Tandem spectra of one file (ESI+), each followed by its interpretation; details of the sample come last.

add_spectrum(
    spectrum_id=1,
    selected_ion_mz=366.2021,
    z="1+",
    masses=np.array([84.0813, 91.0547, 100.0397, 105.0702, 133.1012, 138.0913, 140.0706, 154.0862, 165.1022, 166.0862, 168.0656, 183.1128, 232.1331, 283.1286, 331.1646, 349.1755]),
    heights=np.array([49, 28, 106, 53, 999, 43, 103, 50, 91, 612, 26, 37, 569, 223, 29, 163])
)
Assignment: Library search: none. Formula candidates: C18H28N3O5+ (100% of fragment height). Assuming C18H28N3O5+: assigned ions: 349.1755 C18H25N2O5+, 283.1286 C13H19N2O5+, 232.1331 C14H18NO2+, 166.0862 C9H12NO2+, 165.1022 C9H13N2O+, 154.0862 C8H12NO2+, 140.0706 C7H10NO2+, 138.0913 C8H12NO+, 133.1012 C10H13+, 105.0702 C8H9+, 100.0397 C4H6NO2+, 84.0813 C5H10N+. Precursor loses NH3 to 349.1755. RT = 4.4 min

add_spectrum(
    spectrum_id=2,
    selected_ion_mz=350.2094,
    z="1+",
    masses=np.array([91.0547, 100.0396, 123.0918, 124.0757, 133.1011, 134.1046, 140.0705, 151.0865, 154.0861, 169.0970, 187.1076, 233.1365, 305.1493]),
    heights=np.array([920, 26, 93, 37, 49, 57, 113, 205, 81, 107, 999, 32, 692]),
    label=["C7H7+", "", "C7H11N2+", "", "C10H13+", "", "C7H10NO2+", "C8H11N2O+", "C8H12NO2+", "C8H13N2O2+", "C8H15N2O3+", "", "C16H21N2O4+ (C2H7N lost)"]
)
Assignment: Tentative composition C18H28N3O4+. RT = 4.4 min

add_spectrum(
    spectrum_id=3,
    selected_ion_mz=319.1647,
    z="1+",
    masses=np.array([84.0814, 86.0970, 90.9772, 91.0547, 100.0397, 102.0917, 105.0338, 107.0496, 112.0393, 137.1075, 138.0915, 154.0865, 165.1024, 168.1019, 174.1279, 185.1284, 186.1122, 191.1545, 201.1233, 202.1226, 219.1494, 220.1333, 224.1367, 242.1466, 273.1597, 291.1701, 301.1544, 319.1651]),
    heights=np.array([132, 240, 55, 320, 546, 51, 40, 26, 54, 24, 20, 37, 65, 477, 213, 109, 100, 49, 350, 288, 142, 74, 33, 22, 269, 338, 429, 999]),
    label=["C5H10N+", "C5H12N+", "", "C7H7+", "C4H6NO2+", "C5H12NO+", "C7H5O+", "C7H7O+", "C5H6NO2+", "C8H13N2+", "", "C8H12NO2+", "C9H13N2O+", "C9H14NO2+", "C12H16N+", "C9H17N2O2+", "C9H16NO3+", "C12H19N2+", "C9H17N2O3+", "C13H16NO+", "C13H19N2O+", "C13H18NO2+ (C4H5NO2 lost)", "", "", "C16H21N2O2+ (CH2O2 lost)", "C16H23N2O3+ (CO lost)", "C17H21N2O3+ (H2O lost)", "C17H23N2O4+ (precursor)"]
)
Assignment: Likely formula C17H22N2O4 ([M+H]+, ion C17H23N2O4+). RT = 4.5 min.
Chance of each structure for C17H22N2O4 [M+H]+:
Terragine B, O=C(Cc1ccccc1)N(O)CCCCCN1C(=O)CCC1=O, p=35%
O=C(NCCCCCN1C(=O)CCC1=O)C(O)c1ccccc1 (in silico), p=4%
not listed, p=61%

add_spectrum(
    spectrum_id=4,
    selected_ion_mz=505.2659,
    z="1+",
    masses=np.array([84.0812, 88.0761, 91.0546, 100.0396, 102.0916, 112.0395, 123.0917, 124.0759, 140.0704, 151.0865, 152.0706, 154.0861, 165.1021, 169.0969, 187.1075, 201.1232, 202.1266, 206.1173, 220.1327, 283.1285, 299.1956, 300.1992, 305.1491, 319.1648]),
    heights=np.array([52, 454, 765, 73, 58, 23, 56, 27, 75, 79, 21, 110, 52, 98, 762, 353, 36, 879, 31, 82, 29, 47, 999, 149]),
    label=["C5H10N+", "C4H10NO+", "C7H7+", "C4H6NO2+", "C5H12NO+", "", "C7H11N2+", "", "C7H10NO2+", "C8H11N2O+", "", "C8H12NO2+", "C9H13N2O+", "C8H13N2O2+", "C8H15N2O3+", "C9H17N2O3+", "", "C12H16NO2+", "", "", "", "C19H26NO2+", "", ""]
)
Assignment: Likely formula C25H36N4O7 ([M+H]+, ion C25H37N4O7+). RT = 4.5 min

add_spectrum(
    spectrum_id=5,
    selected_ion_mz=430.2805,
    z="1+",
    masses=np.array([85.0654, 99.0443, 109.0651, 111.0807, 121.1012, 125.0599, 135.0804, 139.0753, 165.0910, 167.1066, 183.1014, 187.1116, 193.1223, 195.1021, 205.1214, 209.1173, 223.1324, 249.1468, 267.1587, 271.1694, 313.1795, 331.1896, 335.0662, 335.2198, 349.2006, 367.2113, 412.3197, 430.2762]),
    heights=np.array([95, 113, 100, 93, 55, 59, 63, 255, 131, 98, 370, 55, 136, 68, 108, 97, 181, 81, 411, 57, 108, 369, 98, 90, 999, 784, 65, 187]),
    label=["C5H9O+", "C5H7O2+", "C7H9O+", "C7H11O+", "C9H13+", "C7H9O2+", "C9H11O+", "C8H11O2+", "C10H13O2+", "C10H15O2+", "C10H15O3+", "C13H15O+", "C12H17O2+", "C11H15O3+", "C13H17O2+", "C12H17O3+", "C13H19O3+", "", "C15H23O4+", "", "C20H25O3+", "C20H27O4+ (C2H13NO3 lost)", "", "C20H31O4+ (C2H9NO3 lost)", "C20H29O5+ (C2H11NO2 lost)", "C20H31O6+ (C2H9NO lost)", "", "C22H40NO7+ (precursor)"]
)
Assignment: Likely formula C22H36O7 ([M+NH4]+, ion C22H40NO7+). RT = 4.6 min

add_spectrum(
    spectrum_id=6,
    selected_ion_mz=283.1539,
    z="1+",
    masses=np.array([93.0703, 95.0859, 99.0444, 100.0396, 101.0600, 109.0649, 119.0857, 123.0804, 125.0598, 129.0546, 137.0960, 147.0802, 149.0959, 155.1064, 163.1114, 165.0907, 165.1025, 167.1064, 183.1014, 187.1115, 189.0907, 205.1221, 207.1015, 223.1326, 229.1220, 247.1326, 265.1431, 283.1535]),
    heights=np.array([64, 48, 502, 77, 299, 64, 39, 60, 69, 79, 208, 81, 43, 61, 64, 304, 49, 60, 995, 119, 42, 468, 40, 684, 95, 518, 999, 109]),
    label=["C7H9+", "C7H11+", "C5H7O2+", "", "C5H9O2+", "C7H9O+", "", "C8H11O+", "C7H9O2+", "C6H9O3+", "C9H13O+", "C10H11O+", "C10H13O+", "C9H15O2+", "C11H15O+", "C10H13O2+", "", "C10H15O2+", "C10H15O3+", "C13H15O+ (C2H8O4 lost)", "C12H13O2+ (C3H10O3 lost)", "C13H17O2+ (C2H6O3 lost)", "", "C13H19O3+ (C2H4O2 lost)", "C15H17O2+ (3 H2O lost)", "C15H19O3+ (2 H2O lost)", "C15H21O4+ (H2O lost)", "C15H23O5+ (precursor)"]
)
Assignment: Tentative composition C15H23O5+. A better scan would help confirm this. RT = 4.6 min

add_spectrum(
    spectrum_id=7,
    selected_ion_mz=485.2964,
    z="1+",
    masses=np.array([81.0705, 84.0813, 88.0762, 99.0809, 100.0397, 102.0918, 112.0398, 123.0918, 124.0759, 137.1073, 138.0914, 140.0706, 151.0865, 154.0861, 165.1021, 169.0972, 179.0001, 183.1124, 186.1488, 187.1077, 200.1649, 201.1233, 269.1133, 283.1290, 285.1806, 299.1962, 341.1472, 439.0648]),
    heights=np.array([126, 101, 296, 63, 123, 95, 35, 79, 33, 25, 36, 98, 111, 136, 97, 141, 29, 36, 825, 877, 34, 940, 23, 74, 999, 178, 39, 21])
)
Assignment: Tentative composition C30H37N4O2+. A better scan would help confirm this. Some main peaks are unassigned, so the spectrum may be mixed. RT = 4.7 min

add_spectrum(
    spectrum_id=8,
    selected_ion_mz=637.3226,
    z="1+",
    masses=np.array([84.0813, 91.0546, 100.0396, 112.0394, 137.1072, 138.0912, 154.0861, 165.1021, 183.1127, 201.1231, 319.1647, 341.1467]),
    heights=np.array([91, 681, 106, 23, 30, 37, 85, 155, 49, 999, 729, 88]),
    label=["C5H10N+", "C7H7+", "C4H6NO2+", "", "", "", "C8H12NO2+", "C9H13N2O+", "C9H15N2O2+", "C9H17N2O3+", "", ""]
)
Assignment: Tentatively Terragine B, O=C(Cc1ccccc1)N(O)CCCCCN1C(=O)CCC1=O (C17H22N2O4, [2M+H]+). This ion alone may not settle the call. RT = 4.7 min

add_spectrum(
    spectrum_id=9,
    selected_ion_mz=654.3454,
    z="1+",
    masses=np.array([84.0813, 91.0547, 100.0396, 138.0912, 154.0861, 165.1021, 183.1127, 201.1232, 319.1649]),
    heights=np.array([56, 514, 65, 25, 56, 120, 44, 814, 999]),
    label=["C5H10N+", "C7H7+", "C4H6NO2+", "", "C8H12NO2+", "C9H13N2O+", "C9H15N2O2+", "C9H17N2O3+", ""]
)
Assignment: Tentatively Terragine B, O=C(Cc1ccccc1)N(O)CCCCCN1C(=O)CCC1=O (C17H22N2O4, [2M+NH4]+). This ion alone may not settle the call. RT = 4.7 min

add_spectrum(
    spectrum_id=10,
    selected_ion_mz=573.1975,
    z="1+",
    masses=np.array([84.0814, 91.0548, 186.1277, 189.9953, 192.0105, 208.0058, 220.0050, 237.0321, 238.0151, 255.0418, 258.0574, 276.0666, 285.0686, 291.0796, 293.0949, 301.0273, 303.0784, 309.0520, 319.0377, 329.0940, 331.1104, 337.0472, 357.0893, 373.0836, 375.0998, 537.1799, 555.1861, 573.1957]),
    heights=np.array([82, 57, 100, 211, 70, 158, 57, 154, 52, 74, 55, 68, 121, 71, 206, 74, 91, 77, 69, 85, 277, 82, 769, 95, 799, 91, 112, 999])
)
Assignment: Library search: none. Formula candidates: C30H29N4O8+ (100% of fragment height). Precursor loses H2O to 555.1861, 2 H2O to 537.1799. By mass alone: 84.0814 C5H10N+. RT = 4.7 min

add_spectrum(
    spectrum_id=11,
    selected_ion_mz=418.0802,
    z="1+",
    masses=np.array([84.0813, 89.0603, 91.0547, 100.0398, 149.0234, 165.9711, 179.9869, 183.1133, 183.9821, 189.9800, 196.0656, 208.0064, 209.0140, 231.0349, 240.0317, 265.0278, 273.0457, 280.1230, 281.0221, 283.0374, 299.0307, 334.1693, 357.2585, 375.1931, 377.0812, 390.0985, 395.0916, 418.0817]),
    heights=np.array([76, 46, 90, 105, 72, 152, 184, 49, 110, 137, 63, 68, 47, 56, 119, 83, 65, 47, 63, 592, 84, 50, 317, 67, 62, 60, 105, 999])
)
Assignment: Reads as iron adduct ion (FeC15H24NO9+). RT = 4.8 min

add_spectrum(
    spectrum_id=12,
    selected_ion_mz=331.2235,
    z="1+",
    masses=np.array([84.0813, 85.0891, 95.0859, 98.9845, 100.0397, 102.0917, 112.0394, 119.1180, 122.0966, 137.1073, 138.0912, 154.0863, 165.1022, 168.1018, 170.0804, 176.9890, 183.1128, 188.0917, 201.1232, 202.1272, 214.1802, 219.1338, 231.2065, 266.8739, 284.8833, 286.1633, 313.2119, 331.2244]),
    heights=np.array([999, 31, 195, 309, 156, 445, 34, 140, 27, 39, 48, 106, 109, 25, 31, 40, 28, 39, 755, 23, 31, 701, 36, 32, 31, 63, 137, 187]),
    label=["C5H10N+", "", "C7H11+", "", "C4H6NO2+", "C5H12NO+", "", "C5H15N2O+", "", "", "C8H12NO+", "C8H12NO2+", "C9H13N2O+", "", "", "", "", "", "C9H17N2O3+", "", "", "C9H19N2O4+", "", "", "", "C14H24NO5+ (C2H7N lost)", "C16H29N2O4+ (H2O lost)", "C16H31N2O5+ (precursor)"]
)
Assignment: Tentative composition C16H31N2O5+. RT = 4.8 min

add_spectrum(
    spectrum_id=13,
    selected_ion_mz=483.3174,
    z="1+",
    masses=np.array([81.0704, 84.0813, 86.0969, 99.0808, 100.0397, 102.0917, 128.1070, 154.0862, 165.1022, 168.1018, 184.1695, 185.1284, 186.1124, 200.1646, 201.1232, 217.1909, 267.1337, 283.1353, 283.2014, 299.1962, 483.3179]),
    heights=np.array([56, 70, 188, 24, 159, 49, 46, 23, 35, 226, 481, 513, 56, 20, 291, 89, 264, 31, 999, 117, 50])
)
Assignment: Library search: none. Formula: undetermined. By mass alone: 86.0969 C5H12N+, 84.0813 C5H10N+. Often a marker: 86.0969 (leucine or isoleucine immonium); isomers are possible. RT = 4.8 min

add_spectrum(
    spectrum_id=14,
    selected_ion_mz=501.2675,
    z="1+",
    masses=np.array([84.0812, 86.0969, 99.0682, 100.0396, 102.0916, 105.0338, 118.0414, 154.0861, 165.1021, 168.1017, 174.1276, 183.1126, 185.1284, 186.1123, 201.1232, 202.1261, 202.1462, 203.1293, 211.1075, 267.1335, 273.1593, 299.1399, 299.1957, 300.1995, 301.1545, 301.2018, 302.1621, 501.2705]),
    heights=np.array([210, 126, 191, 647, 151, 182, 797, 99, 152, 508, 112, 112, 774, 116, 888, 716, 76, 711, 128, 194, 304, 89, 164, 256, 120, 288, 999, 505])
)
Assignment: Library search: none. Formula: undetermined. By mass alone: 86.0969 C5H12N+, 84.0812 C5H10N+. Often a marker: 84.0812 (lysine or pipecolate immonium); isomers are possible. RT = 4.8 min

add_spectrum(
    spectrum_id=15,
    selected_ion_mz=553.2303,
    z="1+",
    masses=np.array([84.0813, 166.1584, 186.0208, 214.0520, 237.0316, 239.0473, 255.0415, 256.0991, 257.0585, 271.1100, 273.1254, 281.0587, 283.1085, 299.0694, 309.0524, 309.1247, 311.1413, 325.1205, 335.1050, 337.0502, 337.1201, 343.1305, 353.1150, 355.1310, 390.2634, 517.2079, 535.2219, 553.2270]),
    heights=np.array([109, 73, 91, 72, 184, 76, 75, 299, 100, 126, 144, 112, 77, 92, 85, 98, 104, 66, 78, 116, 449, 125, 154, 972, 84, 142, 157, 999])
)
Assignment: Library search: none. Formula candidates: C31H34N2NaO6+ (100% of fragment height). Precursor loses H2O to 535.2219, 2 H2O to 517.2079. By mass alone: 84.0813 C5H10N+. RT = 4.8 min

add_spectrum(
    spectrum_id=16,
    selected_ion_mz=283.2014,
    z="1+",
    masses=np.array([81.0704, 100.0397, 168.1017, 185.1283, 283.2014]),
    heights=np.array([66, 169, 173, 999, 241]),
    label=["C6H9+", "C4H6NO2+", "C9H14NO2+", "C9H17N2O2+ (C6H10O lost)", "C15H27N2O3+ (precursor)"]
)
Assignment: Likely formula C15H26N2O3 ([M+H]+, ion C15H27N2O3+). RT = 4.9 min

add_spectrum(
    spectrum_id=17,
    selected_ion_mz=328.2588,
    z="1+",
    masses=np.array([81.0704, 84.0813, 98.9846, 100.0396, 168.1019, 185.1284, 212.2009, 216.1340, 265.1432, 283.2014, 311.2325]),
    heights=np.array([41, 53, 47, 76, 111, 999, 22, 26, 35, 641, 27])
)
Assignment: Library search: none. Formula candidates: C17H34N3O3+ (88% of fragment height). Top candidate: [M+H]+ of C17H33N3O3. Assuming C17H34N3O3+: fragments: 283.2014 C15H27N2O3+, 185.1284 C9H17N2O2+, 168.1019 C9H14NO2+, 100.0396 C4H6NO2+, 84.0813 C5H10N+, 81.0704 C6H9+. Precursor loses C2H7N to 283.2014. RT = 4.9 min

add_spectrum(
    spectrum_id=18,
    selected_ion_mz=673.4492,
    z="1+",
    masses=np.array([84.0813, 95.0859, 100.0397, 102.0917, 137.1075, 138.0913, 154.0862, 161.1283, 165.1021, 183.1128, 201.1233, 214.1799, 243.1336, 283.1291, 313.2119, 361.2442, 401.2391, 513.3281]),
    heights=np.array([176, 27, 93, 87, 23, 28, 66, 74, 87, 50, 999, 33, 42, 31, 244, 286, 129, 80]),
    label=["C5H10N+", "", "C4H6NO2+", "C5H12NO+", "", "", "C8H12NO2+", "C7H17N2O2+", "C9H13N2O+", "C9H15N2O2+", "C9H17N2O3+", "", "", "", "", "C16H33N4O5+", "", ""]
)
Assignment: Tentative composition C32H61N6O9+. RT = 4.9 min

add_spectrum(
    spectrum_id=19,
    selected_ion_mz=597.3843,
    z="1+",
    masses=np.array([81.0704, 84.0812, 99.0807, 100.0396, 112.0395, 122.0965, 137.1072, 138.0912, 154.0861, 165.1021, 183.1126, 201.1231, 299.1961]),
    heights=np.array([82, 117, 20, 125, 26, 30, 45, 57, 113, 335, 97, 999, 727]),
    label=["C6H9+", "C5H10N+", "", "C4H6NO2+", "", "", "C8H13N2+", "C8H12NO+", "C8H12NO2+", "C9H13N2O+", "C9H15N2O2+", "C9H17N2O3+", ""]
)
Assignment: Likely formula C15H26N2O4 ([2M+H]+, ion C30H53N4O8+). This ion alone may not settle the call. RT = 4.9 min

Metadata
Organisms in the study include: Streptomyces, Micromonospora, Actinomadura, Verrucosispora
Instrument: Q Exactive
Method: Q Exactive, C18, positive mode
Time: 7 days
Medium: medium A1
Strain: PTE-009
Extract: ethyl acetate
Material: bacterial culture crude extract
Title: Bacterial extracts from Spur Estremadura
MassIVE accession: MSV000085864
